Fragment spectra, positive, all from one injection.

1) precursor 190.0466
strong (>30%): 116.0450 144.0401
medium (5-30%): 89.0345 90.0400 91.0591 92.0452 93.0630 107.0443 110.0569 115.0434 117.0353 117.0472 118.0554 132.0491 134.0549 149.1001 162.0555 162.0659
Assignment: C8H9NNaO3+; most likely C8H9NO3 as [M+Na]+. No structure assigned. Retention time: 2.9 min.
Peaks:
  92.0452 C4H7NNa+ (loss of C4H2O3)
  116.0450 C6H7NNa+ (loss of C2H2O3)
  144.0401 C7H7NNaO+ (loss of CH2O2)
Possible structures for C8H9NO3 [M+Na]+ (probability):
  4-hydroxy-l-phenylglycine, NC(C(=O)O)c1ccc(O)cc1 (10%)
  Methyl 3-amino-4-hydroxybenzoate, COC(=O)c1ccc(O)c(N)c1 (4%)
  something else (86%)

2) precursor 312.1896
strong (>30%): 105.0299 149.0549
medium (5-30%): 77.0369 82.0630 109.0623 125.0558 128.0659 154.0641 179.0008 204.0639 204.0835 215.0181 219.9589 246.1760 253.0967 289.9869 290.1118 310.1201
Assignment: [M+H]+ of C15H25N3O4; a weak lead is Val-pro-pro, CC(C)C(N)C(=O)N1CCCC1C(=O)N1CCCC1C(=O)O or something close to it. This spectrum alone may not be enough to confirm it. Retention time: 2.6 min.
Peaks:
  77.0369 C6H5+
  105.0299 C5H3N3+•
  149.0549 C4H9N2O4+
  154.0641 C11H8N+
Possible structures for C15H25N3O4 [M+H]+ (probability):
  Val-pro-pro, CC(C)C(N)C(=O)N1CCCC1C(=O)N1CCCC1C(=O)O (43%)
  something else (57%)

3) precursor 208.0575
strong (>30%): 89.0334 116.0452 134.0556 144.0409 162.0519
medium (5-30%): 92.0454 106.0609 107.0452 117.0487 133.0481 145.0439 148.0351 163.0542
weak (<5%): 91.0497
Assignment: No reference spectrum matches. Ranked ion formulas (unconfirmed): C8H11NNaO4+ 0.11. Precursor loses CH2O2 to 162.0519, C2H4O2 to 148.0351, CH2O2 + H2O to 144.0409, C2H2O3 to 134.0556. Retention time: 2.7 min.

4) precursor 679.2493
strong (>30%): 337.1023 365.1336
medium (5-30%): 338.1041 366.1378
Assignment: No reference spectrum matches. Ranked ion formulas (unconfirmed): C38H40NaO10+ 0.22; C40H39O10+ 0.08. Retention time: 0.6 min.

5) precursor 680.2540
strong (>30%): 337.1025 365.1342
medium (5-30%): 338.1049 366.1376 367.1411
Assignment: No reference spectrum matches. Ranked ion formulas (unconfirmed): C32H42NO15+ 0.34. Retention time: 2.6 min.

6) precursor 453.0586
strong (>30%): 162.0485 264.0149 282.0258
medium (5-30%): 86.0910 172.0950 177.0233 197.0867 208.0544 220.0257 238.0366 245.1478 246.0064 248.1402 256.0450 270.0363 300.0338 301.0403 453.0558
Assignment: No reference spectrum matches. Ranked ion formulas (unconfirmed): C18H17N2O10S+ 0.28. Retention time: 3.0 min.

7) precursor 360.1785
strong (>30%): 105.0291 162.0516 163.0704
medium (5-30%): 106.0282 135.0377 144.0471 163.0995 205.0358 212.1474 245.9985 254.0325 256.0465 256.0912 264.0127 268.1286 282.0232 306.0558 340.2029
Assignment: Tentative composition C20H26NO5+. Much of the strong signal is not assigned to this ion. Retention time: 2.9 min.

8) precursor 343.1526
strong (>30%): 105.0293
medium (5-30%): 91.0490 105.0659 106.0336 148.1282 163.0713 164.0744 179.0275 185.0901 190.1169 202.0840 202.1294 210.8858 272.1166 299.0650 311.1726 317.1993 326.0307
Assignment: The ion is C20H23O5+. Much of the strong signal is not assigned to this ion. Retention time: 1.1 min.

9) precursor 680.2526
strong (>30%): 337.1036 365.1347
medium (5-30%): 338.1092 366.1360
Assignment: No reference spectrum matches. Ranked ion formulas (unconfirmed): C32H42NO15+ 0.29. Retention time: 2.1 min.

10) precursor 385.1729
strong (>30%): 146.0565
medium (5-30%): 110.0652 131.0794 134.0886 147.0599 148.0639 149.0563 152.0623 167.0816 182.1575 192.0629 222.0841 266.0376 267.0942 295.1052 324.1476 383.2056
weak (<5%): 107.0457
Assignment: C21H25N2O5+; most likely C21H24N2O5 as [M+H]+. No structure assigned. A better scan would help confirm this. Retention time: 3.1 min.
Peaks:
  131.0794 C5H11N2O2+
  192.0629 C10H10NO3+
  267.0942 C12H15N2O5+
  295.1052 C17H15N2O3+ (loss of C4H10O2)

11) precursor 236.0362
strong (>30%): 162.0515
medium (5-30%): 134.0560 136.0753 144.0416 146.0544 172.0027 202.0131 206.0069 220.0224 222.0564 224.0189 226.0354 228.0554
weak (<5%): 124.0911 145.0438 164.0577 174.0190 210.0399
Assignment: Tentative composition C11H10NO3S+. A better scan would help confirm this. Much of the strong signal is not assigned to this ion. Retention time: 3.0 min.

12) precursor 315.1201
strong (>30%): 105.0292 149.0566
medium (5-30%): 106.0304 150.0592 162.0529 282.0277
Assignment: The ion is C18H19O5+. Much of the strong signal is not assigned to this ion. Retention time: 2.7 min.

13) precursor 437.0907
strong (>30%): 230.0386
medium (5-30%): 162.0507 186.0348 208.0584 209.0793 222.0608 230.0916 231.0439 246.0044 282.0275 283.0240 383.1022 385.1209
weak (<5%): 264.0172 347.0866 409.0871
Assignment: Tentative composition C20H18N2NaO8+. Retention time: 2.9 min.
Peaks:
  162.0507 C7H9NNaO2+
  186.0348 C5H9NNaO5+
  208.0584 C10H10NO4+
  209.0793 C11H13O4+
  230.0386 C10H9NNaO4+
  230.0916 C15H13NNa+
  347.0866 C19H16NaO5+ (loss of CH2N2O3)

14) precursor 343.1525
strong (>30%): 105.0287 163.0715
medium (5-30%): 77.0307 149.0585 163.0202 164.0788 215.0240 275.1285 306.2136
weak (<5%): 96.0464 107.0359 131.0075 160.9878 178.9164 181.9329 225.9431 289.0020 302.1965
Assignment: Tentative composition C20H23O5+. Much of the strong signal is not assigned to this ion. Retention time: 1.7 min.

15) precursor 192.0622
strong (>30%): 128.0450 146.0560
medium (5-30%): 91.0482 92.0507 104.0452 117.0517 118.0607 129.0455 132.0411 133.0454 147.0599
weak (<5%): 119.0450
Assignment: Tentative composition C8H11NNaO3+. Another ion of the same compound would help confirm this. Retention time: 3.1 min.
Peaks:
  104.0452 C5H7NNa+ (loss of C3H4O3)
  118.0607 C6H9NNa+ (loss of C2H2O3)
  119.0450 C6H8NaO+ (loss of C2H3NO2)
  128.0450 C7H7NNa+ (loss of CH2O2 + H2O)
  132.0411 C6H7NNaO+ (loss of C2H4O2)
  146.0560 C7H9NNaO+ (loss of CH2O2)

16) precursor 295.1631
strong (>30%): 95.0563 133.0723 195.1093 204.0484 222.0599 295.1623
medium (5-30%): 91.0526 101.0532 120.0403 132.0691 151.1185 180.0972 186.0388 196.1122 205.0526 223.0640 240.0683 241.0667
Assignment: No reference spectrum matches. No formula scored well. By mass alone: 91.0526 C7H7+. Retention time: 3.0 min.

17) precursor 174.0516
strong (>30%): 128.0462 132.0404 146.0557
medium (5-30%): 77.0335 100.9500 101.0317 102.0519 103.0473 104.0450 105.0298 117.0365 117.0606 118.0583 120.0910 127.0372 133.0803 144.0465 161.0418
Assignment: Tentative composition C8H9NNaO2+. Retention time: 3.2 min.
Peaks:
  104.0450 C5H7NNa+ (loss of C3H2O2)
  105.0298 C5H6NaO+ (loss of C3H3NO)
  127.0372 C7H6NNa+•
  128.0462 C7H7NNa+ (loss of CH2O2)
  132.0404 C6H7NNaO+ (loss of C2H2O)
  146.0557 C7H9NNaO+ (loss of CO)
Possible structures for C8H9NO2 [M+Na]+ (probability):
  Benzyl carbamate, NC(=O)OCc1ccccc1 (10%)
  4,5-Dihydro-1,3-benzodioxine-6-amine, Nc1ccc2c(c1)COCO2 (3%)
  something else (87%)

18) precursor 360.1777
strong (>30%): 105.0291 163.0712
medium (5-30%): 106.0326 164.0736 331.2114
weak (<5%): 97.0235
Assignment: Tentative composition C20H26NO5+. A better scan would help confirm this. Much of the strong signal is not assigned to this ion. Retention time: 0.6 min.

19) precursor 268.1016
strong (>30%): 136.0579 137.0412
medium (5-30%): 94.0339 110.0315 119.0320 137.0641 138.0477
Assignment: [M+H]+ of C10H13N5O4, probably Adenosine, Nc1ncnc2c1ncn2C1OC(CO)C(O)C1O. Likely class: Purine nucleosides. Retention time: 0.7 min.
Peaks:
  119.0320 C4H7O4+
Possible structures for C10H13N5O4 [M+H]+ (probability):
  Adenosine, Nc1ncnc2c1ncn2C1OC(CO)C(O)C1O (81%)
  something else (19%)

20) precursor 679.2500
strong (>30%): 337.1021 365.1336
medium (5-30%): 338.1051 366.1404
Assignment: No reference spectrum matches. Ranked ion formulas (unconfirmed): C40H39O10+ 0.16. Retention time: 0.0 min.

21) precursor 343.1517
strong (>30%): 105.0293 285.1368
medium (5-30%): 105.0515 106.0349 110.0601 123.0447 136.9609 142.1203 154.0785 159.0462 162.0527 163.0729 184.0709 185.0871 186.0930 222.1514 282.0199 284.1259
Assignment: The ion is C20H23O5+. A better scan would help confirm this. Much of the strong signal is not assigned to this ion. Retention time: 2.7 min.

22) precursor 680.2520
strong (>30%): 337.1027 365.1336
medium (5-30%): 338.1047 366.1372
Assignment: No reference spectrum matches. Ranked ion formulas (unconfirmed): C32H42NO15+ 0.30. Retention time: 3.1 min.

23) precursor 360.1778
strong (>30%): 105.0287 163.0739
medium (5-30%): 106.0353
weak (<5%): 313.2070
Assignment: Tentative composition C20H26NO5+. A better scan would help confirm this. Much of the strong signal is not assigned to this ion. Retention time: 1.2 min.

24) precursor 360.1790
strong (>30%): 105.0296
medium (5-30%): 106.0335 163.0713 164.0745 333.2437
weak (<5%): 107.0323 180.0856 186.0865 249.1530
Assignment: Tentative composition C20H26NO5+. A better scan would help confirm this. Much of the strong signal is not assigned to this ion. Retention time: 1.7 min.

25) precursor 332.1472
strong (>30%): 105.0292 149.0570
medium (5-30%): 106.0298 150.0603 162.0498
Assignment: Tentative composition C18H22NO5+. Another ion of the same compound would help confirm this. Retention time: 2.7 min.
Peaks:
  149.0570 C9H9O2+

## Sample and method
Organism or sample type: Mus musculus
Instrument: maXis
Material: feces
Strain: C57BL/6NHsd
Project: Letrozole Treated Mice Fecal Metabolome
